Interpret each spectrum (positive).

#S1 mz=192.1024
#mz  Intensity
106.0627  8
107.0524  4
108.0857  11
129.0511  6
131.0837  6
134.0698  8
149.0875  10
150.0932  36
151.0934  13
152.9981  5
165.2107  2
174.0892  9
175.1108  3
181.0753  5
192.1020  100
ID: Ion formula C11H14NO2+; adduct and structure open. This scan alone may not settle the call. RT 2.4 min.

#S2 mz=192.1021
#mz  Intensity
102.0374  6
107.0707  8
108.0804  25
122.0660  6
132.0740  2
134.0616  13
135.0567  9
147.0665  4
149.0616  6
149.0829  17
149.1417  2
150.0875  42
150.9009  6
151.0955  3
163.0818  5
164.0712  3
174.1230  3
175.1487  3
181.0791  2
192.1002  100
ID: Ion formula C11H14NO2+; adduct and structure open. RT 2.4 min.

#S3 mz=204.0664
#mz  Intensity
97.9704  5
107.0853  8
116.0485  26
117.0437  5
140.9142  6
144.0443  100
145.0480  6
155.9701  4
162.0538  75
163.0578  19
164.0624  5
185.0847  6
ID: Tentative formulas, best first: C11H10NO3+ 0.59. Top candidate: [M+H]+ of C11H9NO3. Assuming C11H10NO3+: fragment formulas: 162.0538 C9H8NO2+, 144.0443 C9H6NO+, 116.0485 C8H6N+. Neutral losses: C2H4O2 to 144.0443. RT 2.8 min.

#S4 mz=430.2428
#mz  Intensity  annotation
115.0440  7
124.0800  6
131.0051  7
136.0510  10
138.0963  9
144.0655  7  C6H10NO3+
152.0952  8
159.0660  28  C7H11O4+ (piece *CCOC(=O)CCC(=O)OC)
162.0536  7  C9H8NO2+
177.0920  7  C11H13O2+
213.0077  8
216.1237  100  C10H18NO4+
217.1290  10
218.1223  6
249.0730  7
260.1732  7
278.0699  7
319.0842  8
343.1232  7
359.0914  8
428.2484  18
430.2413  17  C21H36NO8+ precursor
ID: [M+H]+ of C21H35NO8, probably COC(=O)CCC(=O)OCCN1C(C)(C)CC(OC(=O)CCC(=O)OC)CC1(C)C. This scan alone may not settle the call. Confidence 0.73. RT 3.3 min.
Chance of each structure for C21H35NO8 [M+H]+: COC(=O)CCC(=O)OCCN1C(C)(C)CC(OC(=O)CCC(=O)OC)CC1(C)C 0.73; none of these 0.27

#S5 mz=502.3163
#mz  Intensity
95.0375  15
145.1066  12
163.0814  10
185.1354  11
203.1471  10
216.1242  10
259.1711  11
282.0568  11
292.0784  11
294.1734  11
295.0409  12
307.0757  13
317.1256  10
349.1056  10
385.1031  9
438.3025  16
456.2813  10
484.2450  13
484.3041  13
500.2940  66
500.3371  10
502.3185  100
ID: Neutral losses: H2O to 484.3041, CH2O2 + H2O to 438.3025. RT 3.3 min.

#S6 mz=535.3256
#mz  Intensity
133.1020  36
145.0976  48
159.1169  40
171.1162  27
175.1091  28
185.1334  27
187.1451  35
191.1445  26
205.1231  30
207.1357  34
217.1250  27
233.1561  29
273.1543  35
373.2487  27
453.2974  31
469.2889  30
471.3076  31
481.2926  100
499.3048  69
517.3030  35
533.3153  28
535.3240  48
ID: Ion formula C30H47O8+; adduct and structure open. RT 4.0 min.

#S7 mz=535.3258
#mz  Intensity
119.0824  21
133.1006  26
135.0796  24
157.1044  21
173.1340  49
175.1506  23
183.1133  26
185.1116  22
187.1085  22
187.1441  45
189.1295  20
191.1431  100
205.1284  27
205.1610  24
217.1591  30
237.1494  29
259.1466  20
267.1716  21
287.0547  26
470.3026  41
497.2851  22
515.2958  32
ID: Ion formula C30H47O8+; adduct and structure open. This scan alone may not settle the call. RT 4.1 min.

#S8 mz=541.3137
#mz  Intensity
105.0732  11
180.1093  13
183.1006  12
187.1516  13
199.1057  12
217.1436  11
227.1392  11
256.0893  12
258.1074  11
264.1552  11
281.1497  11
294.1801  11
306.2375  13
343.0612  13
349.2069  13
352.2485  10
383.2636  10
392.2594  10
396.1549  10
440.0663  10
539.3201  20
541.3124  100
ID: Tentative composition C30H46NaO7+. This ion alone may not settle the call. RT 4.1 min.

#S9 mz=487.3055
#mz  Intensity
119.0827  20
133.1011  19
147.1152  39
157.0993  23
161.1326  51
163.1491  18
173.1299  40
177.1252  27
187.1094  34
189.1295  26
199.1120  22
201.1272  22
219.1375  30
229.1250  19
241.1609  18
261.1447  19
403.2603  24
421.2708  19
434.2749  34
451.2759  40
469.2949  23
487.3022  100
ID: Tentative composition C29H43O6+. RT 4.5 min.

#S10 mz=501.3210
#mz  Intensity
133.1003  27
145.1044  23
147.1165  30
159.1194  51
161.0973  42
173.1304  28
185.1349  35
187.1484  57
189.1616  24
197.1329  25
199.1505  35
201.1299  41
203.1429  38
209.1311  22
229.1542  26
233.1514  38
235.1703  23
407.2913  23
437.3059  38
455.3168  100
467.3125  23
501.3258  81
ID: Neutral losses: CH2O2 to 455.3168, CH2O2 + H2O to 437.3059. Fragments with one fitting formula: 147.1165 C11H15+. RT 4.6 min.

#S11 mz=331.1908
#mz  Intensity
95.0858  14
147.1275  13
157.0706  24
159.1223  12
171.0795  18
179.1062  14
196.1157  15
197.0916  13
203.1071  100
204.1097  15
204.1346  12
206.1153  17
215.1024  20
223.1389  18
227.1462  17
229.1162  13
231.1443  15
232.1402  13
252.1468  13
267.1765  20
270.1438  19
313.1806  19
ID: Ion C20H27O4+, likely [M+H]+ of C20H26O4; structure open. Some main peaks are unassigned, so the spectrum may be mixed. RT 4.6 min.

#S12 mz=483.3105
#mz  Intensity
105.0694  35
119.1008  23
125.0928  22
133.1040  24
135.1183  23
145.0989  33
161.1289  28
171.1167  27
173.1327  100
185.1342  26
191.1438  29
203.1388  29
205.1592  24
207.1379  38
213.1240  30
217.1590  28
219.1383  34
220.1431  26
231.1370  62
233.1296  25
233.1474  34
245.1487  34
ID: Ion formula C30H43O5+; adduct and structure open. This scan alone may not settle the call. RT 4.6 min.

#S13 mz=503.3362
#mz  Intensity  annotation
119.0852  29  C9H11+
145.1019  55  C11H13+
147.1163  34  C11H15+
159.1164  68  C12H15+
161.1315  36  C12H17+
173.1298  47
174.1327  27
175.1123  24  C12H15O+
177.1336  24
183.1184  36
185.1306  76  C14H17+
191.1388  26
195.1155  26  C15H15+
199.1490  26  C15H19+
203.1436  100  C14H19O+
205.1237  27
205.1598  42  C14H21O+
213.1666  32
251.1672  35
403.2972  26  C29H39O+
439.3091  26
457.3344  74
ID: Ion C30H47O6+, likely [M+H]+ of C30H46O6; structure open. Confidence 0.84. RT 4.7 min.

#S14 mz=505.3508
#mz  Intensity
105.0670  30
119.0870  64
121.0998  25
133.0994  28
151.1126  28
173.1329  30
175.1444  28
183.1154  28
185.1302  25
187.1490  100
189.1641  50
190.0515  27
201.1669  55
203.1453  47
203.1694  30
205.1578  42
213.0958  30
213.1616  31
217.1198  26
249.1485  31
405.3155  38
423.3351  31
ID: Ion formula C30H49O6+; adduct and structure open. RT 4.8 min.

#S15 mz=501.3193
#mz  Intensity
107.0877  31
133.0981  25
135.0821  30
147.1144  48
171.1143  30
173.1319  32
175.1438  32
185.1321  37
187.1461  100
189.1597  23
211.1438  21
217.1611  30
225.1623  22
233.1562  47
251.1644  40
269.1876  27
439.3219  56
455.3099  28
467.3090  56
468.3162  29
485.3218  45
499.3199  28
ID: Tentative composition C30H45O6+. Some main peaks are unassigned, so the spectrum may be mixed. RT 4.9 min.

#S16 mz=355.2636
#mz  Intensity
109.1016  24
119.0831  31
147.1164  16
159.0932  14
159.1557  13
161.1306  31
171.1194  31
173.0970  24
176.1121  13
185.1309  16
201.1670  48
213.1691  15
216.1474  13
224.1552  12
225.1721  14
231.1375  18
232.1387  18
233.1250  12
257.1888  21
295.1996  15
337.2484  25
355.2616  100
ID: Ion formula C24H35O2+; adduct and structure open. Some main peaks are unassigned, so the spectrum may be mixed. RT 4.9 min.

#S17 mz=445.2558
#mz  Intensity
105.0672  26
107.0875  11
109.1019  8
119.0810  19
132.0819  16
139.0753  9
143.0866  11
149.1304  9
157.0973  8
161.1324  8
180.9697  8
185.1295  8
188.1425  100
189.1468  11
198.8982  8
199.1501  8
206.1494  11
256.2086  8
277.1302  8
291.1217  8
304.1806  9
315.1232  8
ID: Fragments with one fitting formula: 161.1324 C12H17+, 109.1019 C8H13+. RT 5.0 min.

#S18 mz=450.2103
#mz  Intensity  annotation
105.0706  29  C8H9+
109.0777  16
109.0997  17  C8H13+
119.0840  22  C9H11+
129.0653  16
145.1016  18  C11H13+
159.1124  17
161.1326  27  C12H17+
187.1473  32  C14H19+
188.1431  66  C13H18N+
189.1249  21
197.1325  17  C15H17+
199.0762  15  C13H11O2+
235.0955  15  C13H15O4+
243.2158  14
248.1639  17  C15H22NO2+
249.1862  16  C16H25O2+
270.1518  38  C10H24NO7+
330.1649  47
389.7980  16
390.1898  77  C21H28NO6+
450.2093  100  C23H32NO8+ precursor
ID: Tentative composition C23H32NO8+. This scan alone may not settle the call. Confidence 0.76. RT 5.1 min.

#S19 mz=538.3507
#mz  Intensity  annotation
97.0665  8
129.0708  6  C10H9+
135.0784  6
142.0594  7
148.0462  6
161.1305  6
163.1506  5
181.0865  6  C10H13O3+
184.0721  100  C5H15NO4P+
189.0532  6
193.1268  6
233.1581  6
245.1194  5
247.0924  6  C7H20O7P+
269.0537  5
285.1855  5  C19H25O2+
297.1674  6
325.1595  5
421.1665  6
439.3418  5  C26H47O5+
481.2028  9
520.3315  5
ID: Ion C26H53NO8P+, likely [M+H]+ of C26H52NO8P; structure open. Class: Glycerophospholipids. Confidence 0.81. RT 5.1 min.

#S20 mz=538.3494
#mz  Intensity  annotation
104.1064  12  C5H14NO+
107.0866  8  C8H11+
145.0993  5
175.1133  9
177.0495  6
184.0744  100
194.0464  6
199.1385  7
201.1272  11  C14H17O+
215.1458  10
217.1223  5  C14H17O2+
219.1418  9
221.1154  6  C13H17O3+
287.0847  6
293.1561  7
305.1553  6
350.0879  6
361.1691  8
421.1338  6
421.2102  7
489.3189  6
520.3312  7
ID: Ion C26H53NO8P+, likely [M+H]+ of C26H52NO8P; structure open. Class: Glycerophospholipids. Confidence 0.76. RT 5.2 min.

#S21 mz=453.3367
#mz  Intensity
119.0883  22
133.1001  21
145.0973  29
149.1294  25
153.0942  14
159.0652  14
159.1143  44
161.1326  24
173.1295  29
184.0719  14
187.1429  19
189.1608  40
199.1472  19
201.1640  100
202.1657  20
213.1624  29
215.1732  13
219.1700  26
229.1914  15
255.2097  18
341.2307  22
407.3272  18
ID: Ion formula C30H45O3+; adduct and structure open. Some main peaks are unassigned, so the spectrum may be mixed. RT 5.2 min.

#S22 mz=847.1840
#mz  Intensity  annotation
119.0486  7  C8H7O+
147.0441  100  C9H7O2+
148.0466  10
169.0271  7
184.0698  4
225.1451  7
229.0444  4
355.0771  28
355.1172  4
356.0851  7
415.1021  9
421.2425  4
439.0348  4
459.0984  4
460.1175  5
504.1701  4
561.1402  24
562.1426  9
643.9960  12
644.0082  12
709.8120  4
847.1786  19  C43H36NaO17+ precursor
ID: Tentatively CC(=O)OC1C(COC(=O)C=Cc2ccc(O)cc2)OC(Oc2c(-c3ccc(O)cc3)oc3cc(O)cc(O)c3c2=O)C(OC(=O)C=Cc2ccc(O)cc2)C1OC(C)=O or a related isomer (C43H36O17, [M+Na]+). Class: Flavonoids. This scan alone may not settle the call. Confidence 0.52. RT 5.3 min.
Chance of each structure for C43H36O17 [M+Na]+: CC(=O)OC1C(COC(=O)C=Cc2ccc(O)cc2)OC(Oc2c(-c3ccc(O)cc3)oc3cc(O)cc(O)c3c2=O)C(OC(=O)C=Cc2ccc(O)cc2)C1OC(C)=O 0.25; CC(=O)OC1C(Oc2c(-c3ccc(O)cc3)oc3cc(O)cc(O)c3c2=O)OC(COC(=O)C=Cc2ccc(O)cc2)C(OC(=O)C=Cc2ccc(O)cc2)C1OC(C)=O 0.20; CC(=O)OCC1OC(Oc2c(-c3ccc(O)cc3)oc3cc(O)cc(O)c3c2=O)C(OC(=O)C=Cc2ccc(O)cc2)C(OC(C)=O)C1OC(=O)C=Cc1ccc(O)cc1 0.08; none of these 0.47

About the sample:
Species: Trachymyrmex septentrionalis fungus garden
Instrument: maXis
Run details: method: C18 UHPLC, maXis Q-TOF ESI; material: fungus garden; extract: DCM:MeOH 2:1
Title: 20180213 NSF FGA metadata MassIVE
